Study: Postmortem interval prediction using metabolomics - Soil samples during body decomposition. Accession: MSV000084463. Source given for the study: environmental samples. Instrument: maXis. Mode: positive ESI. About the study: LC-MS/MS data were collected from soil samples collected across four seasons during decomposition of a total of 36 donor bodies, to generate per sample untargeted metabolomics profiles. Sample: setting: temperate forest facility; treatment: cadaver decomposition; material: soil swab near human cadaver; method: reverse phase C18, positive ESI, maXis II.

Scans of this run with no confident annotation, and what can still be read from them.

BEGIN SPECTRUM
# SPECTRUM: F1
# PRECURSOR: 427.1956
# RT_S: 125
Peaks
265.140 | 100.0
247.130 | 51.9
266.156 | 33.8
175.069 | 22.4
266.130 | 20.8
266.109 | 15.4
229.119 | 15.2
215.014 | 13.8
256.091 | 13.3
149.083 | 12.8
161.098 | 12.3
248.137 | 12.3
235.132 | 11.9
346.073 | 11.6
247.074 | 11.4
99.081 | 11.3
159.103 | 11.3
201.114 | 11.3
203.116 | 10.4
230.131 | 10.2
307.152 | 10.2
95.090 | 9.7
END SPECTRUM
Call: Ranked ion formulas (unconfirmed): C22H27N4O5+, score 0.18.

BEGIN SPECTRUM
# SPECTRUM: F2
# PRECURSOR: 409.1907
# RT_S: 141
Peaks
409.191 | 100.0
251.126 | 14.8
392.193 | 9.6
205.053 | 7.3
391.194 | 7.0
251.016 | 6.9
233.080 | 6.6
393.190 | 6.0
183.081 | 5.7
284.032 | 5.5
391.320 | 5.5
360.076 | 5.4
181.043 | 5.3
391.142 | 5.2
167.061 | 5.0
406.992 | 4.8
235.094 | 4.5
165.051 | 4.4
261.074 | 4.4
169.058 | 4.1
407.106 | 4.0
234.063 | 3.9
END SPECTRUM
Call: Unknown.

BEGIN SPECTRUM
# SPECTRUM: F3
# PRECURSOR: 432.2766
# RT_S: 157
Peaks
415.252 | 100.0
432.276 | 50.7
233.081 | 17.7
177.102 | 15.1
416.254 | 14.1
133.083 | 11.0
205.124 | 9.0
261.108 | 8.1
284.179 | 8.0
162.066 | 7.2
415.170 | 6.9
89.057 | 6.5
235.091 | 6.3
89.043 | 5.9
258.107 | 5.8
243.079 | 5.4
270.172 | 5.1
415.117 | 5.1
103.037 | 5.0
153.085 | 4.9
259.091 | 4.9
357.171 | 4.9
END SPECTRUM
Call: Likely Nonaethylene glycol, OCCOCCOCCOCCOCCOCCOCCOCCOCCO (C18H38O10, [M+NH4]+). This scan alone may not settle the call.
Ranked candidates for C18H38O10 [M+NH4]+: Nonaethylene glycol, OCCOCCOCCOCCOCCOCCOCCOCCOCCO 0.71; not listed 0.29
Peaks: m/z 432.276 C18H42NO10+ precursor; m/z 415.252 C18H39O10+ (loss of NH3); m/z 205.124 C13H17O2+
